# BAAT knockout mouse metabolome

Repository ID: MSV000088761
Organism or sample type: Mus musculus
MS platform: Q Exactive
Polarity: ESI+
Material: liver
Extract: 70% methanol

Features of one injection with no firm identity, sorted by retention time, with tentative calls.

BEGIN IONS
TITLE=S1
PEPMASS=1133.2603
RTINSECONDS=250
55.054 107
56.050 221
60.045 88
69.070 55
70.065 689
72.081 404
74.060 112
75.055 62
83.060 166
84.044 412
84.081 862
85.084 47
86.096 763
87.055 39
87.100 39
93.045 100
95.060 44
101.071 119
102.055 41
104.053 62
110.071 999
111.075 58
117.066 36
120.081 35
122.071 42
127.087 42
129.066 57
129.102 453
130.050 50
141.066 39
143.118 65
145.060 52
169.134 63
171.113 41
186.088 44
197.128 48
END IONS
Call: Fragments with one fitting formula: 169.134 C9H17N2O+, 145.060 C5H9N2O3+, 143.118 C7H15N2O+, 129.066 C5H9N2O2+, 110.071 C5H8N3+, 101.071 C4H9N2O+, 93.045 C5H5N2+, 86.096 C5H12N+, 84.081 C5H10N+, 84.044 C4H6NO+, 83.060 C4H7N2+, 75.055 C2H7N2O+, 74.060 C3H8NO+, 72.081 C4H10N+, 70.065 C4H8N+, 69.070 C5H9+, 60.045 C2H6NO+, 56.050 C3H6N+, 55.054 C4H7+. No formula scored well. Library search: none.

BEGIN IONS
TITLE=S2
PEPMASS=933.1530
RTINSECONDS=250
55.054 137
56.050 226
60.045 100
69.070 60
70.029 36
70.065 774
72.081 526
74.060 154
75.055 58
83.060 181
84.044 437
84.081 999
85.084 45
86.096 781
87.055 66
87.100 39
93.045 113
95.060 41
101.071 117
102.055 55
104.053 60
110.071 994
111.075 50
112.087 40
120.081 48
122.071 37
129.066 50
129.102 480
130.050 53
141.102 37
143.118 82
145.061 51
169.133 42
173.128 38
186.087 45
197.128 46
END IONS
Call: Fragments with one fitting formula: 145.061 C5H9N2O3+, 143.118 C7H15N2O+, 130.050 C5H8NO3+, 129.066 C5H9N2O2+, 110.071 C5H8N3+, 102.055 C4H8NO2+, 101.071 C4H9N2O+, 93.045 C5H5N2+, 87.055 C3H7N2O+, 86.096 C5H12N+, 84.081 C5H10N+, 84.044 C4H6NO+, 83.060 C4H7N2+, 75.055 C2H7N2O+, 74.060 C3H8NO+, 72.081 C4H10N+, 70.065 C4H8N+, 69.070 C5H9+, 60.045 C2H6NO+, 56.050 C3H6N+, 55.054 C4H7+. No formula scored well. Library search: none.

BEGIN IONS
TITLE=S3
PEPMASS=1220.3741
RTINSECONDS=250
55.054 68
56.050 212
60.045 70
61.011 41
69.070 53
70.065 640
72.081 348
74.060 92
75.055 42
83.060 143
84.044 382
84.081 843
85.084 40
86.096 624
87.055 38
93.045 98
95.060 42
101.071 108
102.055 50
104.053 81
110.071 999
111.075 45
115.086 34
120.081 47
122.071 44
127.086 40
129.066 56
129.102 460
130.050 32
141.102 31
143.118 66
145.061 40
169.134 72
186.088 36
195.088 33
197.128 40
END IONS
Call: Fragments with one fitting formula: 169.134 C9H17N2O+, 143.118 C7H15N2O+, 129.066 C5H9N2O2+, 110.071 C5H8N3+, 101.071 C4H9N2O+, 93.045 C5H5N2+, 86.096 C5H12N+, 84.081 C5H10N+, 84.044 C4H6NO+, 83.060 C4H7N2+, 74.060 C3H8NO+, 72.081 C4H10N+, 70.065 C4H8N+, 69.070 C5H9+, 60.045 C2H6NO+, 56.050 C3H6N+, 55.054 C4H7+. No formula scored well. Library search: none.
